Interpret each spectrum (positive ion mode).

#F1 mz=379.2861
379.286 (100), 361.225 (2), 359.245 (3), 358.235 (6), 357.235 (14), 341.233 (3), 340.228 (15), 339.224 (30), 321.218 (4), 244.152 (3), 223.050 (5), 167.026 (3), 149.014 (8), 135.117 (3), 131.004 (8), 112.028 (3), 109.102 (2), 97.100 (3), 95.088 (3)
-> Ion formula C21H40NaO4+; adduct and structure open. Another ion of the same compound would help confirm this. Retention 8.3 min.

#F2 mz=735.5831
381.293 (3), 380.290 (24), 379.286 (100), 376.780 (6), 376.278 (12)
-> Best ion formula, uncertain: C42H80NaO8+. A better scan would help confirm this. Confidence 0.72. Retention 8.3 min.

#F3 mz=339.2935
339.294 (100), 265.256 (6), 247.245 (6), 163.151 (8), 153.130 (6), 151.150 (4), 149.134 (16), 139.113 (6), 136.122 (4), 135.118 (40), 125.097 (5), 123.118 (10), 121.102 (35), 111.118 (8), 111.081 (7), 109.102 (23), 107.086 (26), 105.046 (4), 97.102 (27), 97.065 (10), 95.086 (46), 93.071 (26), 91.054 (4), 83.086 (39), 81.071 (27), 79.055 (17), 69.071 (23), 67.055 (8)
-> Fragments with one fitting formula: 151.150 C11H19+, 149.134 C11H17+, 139.113 C9H15O+, 135.118 C10H15+, 123.118 C9H15+, 121.102 C9H13+, 111.118 C8H15+, 109.102 C8H13+, 107.086 C8H11+, 97.102 C7H13+, 95.086 C7H11+, 93.071 C7H9+, 83.086 C6H11+, 81.071 C6H9+, 79.055 C6H7+, 69.071 C5H9+, 67.055 C5H7+. Ranked ion formulas (unconfirmed): C21H39O3+ (score 0.37, explains 91%). Retention 8.3 min.

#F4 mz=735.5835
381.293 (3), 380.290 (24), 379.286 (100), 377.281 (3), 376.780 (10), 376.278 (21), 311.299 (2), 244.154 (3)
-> Best ion formula, uncertain: C42H80NaO8+. A better scan would help confirm this. Confidence 0.67. Retention 8.3 min.
Annotated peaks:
- 379.286 C23H39O4+

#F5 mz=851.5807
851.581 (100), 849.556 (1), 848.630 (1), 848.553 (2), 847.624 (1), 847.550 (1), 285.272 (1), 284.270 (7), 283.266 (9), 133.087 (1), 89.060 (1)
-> [M+Na]+ of C42H84O15; a weak lead is CCCCCCCCCCCCCCCC(=O)OCCOCCOCCOCCOCCOCCOCCOCCOCCOCCOCCOCCOCCO or something close to it. Another ion of the same compound would help confirm this. Confidence 0.66. Retention 8.5 min.
Annotated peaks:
- 89.060 C4H9O2+
- 133.087 C6H13O3+
- 283.266 C18H35O2+

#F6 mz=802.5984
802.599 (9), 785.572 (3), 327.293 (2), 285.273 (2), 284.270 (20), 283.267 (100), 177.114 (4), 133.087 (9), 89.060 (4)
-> Ion formula C40H84NO14+; adduct and structure open. Some main peaks are unassigned, so the spectrum may be mixed. Retention 8.5 min.

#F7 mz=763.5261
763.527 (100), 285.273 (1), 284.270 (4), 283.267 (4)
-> Ion formula C38H76NaO13+; adduct and structure open. Another ion of the same compound would help confirm this. Retention 8.5 min.

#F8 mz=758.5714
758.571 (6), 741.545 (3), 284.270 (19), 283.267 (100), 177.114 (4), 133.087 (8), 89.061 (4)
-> Ion formula C38H80NO13+; adduct and structure open. Some main peaks are unassigned, so the spectrum may be mixed. Retention 8.5 min.

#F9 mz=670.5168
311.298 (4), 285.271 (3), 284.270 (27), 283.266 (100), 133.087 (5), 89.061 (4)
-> [M+NH4]+ of C34H68O11; probably CCCCCCCCCCCCCCCC(=O)OCCOCCOCCOCCOCCOCCOCCOCCOCCO or a near isomer. Class: Fatty Acyls. Confidence 0.71. Retention 8.6 min.
Annotated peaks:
- 89.061 C4H9O2+
- 133.087 C6H13O3+
- 283.266 C18H35O2+
- 311.298 C20H39O2+
Ranked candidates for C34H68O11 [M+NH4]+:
- 0.71 CCCCCCCCCCCCCCCC(=O)OCCOCCOCCOCCOCCOCCOCCOCCOCCO
- 0.29 not listed

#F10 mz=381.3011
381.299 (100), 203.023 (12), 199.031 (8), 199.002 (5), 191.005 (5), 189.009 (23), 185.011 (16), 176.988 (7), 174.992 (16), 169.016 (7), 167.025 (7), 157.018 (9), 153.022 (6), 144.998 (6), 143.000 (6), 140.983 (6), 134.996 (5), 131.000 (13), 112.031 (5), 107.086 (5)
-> Ion formula C21H42NaO4+; adduct and structure open. Another ion of the same compound would help confirm this. Retention 8.7 min.

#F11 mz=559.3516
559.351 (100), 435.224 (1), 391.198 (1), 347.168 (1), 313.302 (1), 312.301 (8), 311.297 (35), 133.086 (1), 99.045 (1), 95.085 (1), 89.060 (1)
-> Ranked ion formulas (unconfirmed): C29H51O10+ (score 0.14, explains 88%). Retention 8.9 min.

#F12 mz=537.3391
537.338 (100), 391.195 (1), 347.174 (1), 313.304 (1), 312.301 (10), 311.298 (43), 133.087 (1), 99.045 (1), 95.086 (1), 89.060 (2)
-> Unknown. Retention 8.9 min.

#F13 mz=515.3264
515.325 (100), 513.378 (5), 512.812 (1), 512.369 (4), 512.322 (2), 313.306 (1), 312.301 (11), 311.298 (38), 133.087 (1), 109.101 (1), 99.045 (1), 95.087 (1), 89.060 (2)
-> Ranked ion formulas (unconfirmed): C27H47O9+ (score 0.09, explains 69%). Retention 8.9 min.

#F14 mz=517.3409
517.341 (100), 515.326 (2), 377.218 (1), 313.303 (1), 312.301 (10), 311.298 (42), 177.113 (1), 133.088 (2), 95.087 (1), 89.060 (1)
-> Ranked ion formulas (unconfirmed): C27H49O9+ (score 0.12, explains 92%). Retention 9.0 min.

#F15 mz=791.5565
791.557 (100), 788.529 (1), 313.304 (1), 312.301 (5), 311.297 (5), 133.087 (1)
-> [M+Na]+ of C40H80O13; a weak lead is CCCCCCCCCCCCCCCCCC(=O)OCCOCCOCCOCCOCCOCCOCCOCCOCCOCCOCCO or something close to it. Another ion of the same compound would help confirm this. Confidence 0.57. Retention 9.1 min.
Annotated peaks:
- 133.087 C6H13O3+
- 311.297 C20H39O2+
- 791.557 C40H80NaO13+ precursor

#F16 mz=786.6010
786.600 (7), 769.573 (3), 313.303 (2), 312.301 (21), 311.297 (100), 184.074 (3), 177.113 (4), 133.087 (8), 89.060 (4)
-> [M+NH4]+ of C40H80O13; a weak lead is CCCCCCCCCCCCCCCCCC(=O)OCCOCCOCCOCCOCCOCCOCCOCCOCCOCCOCCO or something close to it. Class: Fatty Acyls. Confidence 0.68. Retention 9.1 min.
Annotated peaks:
- 133.087 C6H13O3+
- 177.113 C8H17O4+
- 311.297 C20H39O2+
- 786.600 C40H84NO13+ precursor
Ranked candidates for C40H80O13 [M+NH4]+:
- 0.68 CCCCCCCCCCCCCCCCCC(=O)OCCOCCOCCOCCOCCOCCOCCOCCOCCOCCOCCO
- 0.32 not listed

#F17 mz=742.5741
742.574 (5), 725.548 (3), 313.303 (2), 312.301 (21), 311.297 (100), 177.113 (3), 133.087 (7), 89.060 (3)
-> [M+NH4]+ of C38H76O12; a weak lead is CCCCCCCCCCCCCCCCCC(=O)OCCOCCOCCOCCOCCOCCOCCOCCOCCOCCO or something close to it. Class: Fatty Acyls. Confidence 0.69. Retention 9.1 min.
Annotated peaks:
- 133.087 C6H13O3+
- 311.297 C20H39O2+
- 742.574 C38H80NO12+ precursor
Ranked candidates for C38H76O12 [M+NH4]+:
- 0.69 CCCCCCCCCCCCCCCCCC(=O)OCCOCCOCCOCCOCCOCCOCCOCCOCCOCCO
- 0.31 not listed

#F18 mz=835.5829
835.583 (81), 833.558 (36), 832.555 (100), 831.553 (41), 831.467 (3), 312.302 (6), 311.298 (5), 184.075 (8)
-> Best ion formula, uncertain: C42H84NaO14+. Another ion of the same compound would help confirm this. Retention 9.1 min.

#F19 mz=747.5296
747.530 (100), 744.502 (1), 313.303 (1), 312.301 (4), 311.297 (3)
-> Likely formula C38H76O12 ([M+Na]+, ion C38H76NaO12+). Confidence 0.71. Retention 9.1 min.
Annotated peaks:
- 311.297 C20H39O2+
- 747.530 C38H76NaO12+ precursor
Ranked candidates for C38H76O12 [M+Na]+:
- 0.41 CCCCCCCCCCCCCCCCCC(=O)OCCOCCOCCOCCOCCOCCOCCOCCOCCOCCO
- 0.59 not listed

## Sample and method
Source given for the study: food metagenome
Acquired on: maXis
Preparation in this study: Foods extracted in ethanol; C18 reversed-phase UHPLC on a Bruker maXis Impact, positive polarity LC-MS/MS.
Run details: extract: ethanol; method: C18 RP-UHPLC, positive mode, maXis Impact; material: food; dose: 10x dilution
Title: FOOD Project - Plate 1
Keywords: Global FoodOmics, plate_1, simple and complex
MassIVE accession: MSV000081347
